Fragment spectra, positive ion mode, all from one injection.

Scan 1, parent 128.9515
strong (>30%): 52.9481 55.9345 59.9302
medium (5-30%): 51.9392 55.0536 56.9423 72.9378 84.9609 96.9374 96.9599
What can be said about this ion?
Reads as inorganic or metal-containing ion. Confidence 0.80.

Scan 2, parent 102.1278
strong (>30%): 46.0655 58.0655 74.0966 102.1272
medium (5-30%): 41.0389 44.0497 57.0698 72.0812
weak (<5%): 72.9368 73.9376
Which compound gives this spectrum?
Likely Triethylamine, CCN(CC)CC (C6H15N, [M+H]+). Confidence 0.80.
Peaks: 102.1272 = precursor; 74.0966 = C4H12N+; 72.0812 = C4H10N+; 58.0655 = C3H8N+; 57.0698 = C4H9+; 46.0655 = C2H8N+; 44.0497 = C2H6N+; 41.0389 = C3H5+
Ranked candidates for C6H15N [M+H]+: 0.80 Triethylamine, CCN(CC)CC; 0.20 other

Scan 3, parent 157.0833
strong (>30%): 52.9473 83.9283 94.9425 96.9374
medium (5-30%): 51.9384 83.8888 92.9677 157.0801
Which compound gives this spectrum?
Reads as inorganic or metal-containing ion. Confidence 0.80.

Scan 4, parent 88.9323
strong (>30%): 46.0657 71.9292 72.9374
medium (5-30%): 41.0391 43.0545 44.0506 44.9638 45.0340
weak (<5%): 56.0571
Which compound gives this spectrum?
Likely iron adduct ion: FeHO2+. Confidence 0.97.

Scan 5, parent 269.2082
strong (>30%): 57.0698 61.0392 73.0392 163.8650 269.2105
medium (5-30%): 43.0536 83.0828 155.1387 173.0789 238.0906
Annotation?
Fragments with one fitting formula: 57.0698 C4H9+, 43.0536 C3H7+.

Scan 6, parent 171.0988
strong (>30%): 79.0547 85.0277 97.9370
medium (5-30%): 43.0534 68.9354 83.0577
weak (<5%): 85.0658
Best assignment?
Fragments with one fitting formula: 43.0534 C3H7+.

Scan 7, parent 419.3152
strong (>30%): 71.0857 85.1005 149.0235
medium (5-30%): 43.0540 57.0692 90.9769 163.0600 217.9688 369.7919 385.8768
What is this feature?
Best ion formula, uncertain: C26H43O4+. The call may need more than this one scan. Confidence 0.56.
Peaks: 149.0235 = C8H5O3+; 85.1005 = C6H13+; 71.0857 = C5H11+; 57.0692 = C4H9+; 43.0540 = C3H7+
Ranked candidates for C26H42O4 [M+H]+: 0.16 Diisononyl phthalate, CC(C)CCCCCCOC(=O)c1ccccc1C(=O)OCCCCCCC(C)C; 0.12 Maxacalcitol, C=C1C(=CC=C2CCCC3(C)C2CCC3C(C)OCCC(C)(C)O)CC(O)CC1O; 0.05 Bis(3,5,5-trimethylhexyl) phthalate, CC(CCOC(=O)c1ccccc1C(=O)OCCC(C)CC(C)(C)C)CC(C)(C)C; 0.04 Dinonyl phthalate, CCCCCCCCCOC(=O)c1ccccc1C(=O)OCCCCCCCCC; 0.63 other

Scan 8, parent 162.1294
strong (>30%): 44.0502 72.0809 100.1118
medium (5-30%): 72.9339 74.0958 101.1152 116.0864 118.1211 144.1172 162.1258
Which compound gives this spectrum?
Mass differences fit C2H6O to 116.0864. Fragments with one fitting formula: 100.1118 C6H14N+, 74.0958 C4H12N+, 72.0809 C4H10N+, 44.0502 C2H6N+.

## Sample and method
Species: Homo sapiens
Acquired on: 6545 Q-TOF LC/MS
Study: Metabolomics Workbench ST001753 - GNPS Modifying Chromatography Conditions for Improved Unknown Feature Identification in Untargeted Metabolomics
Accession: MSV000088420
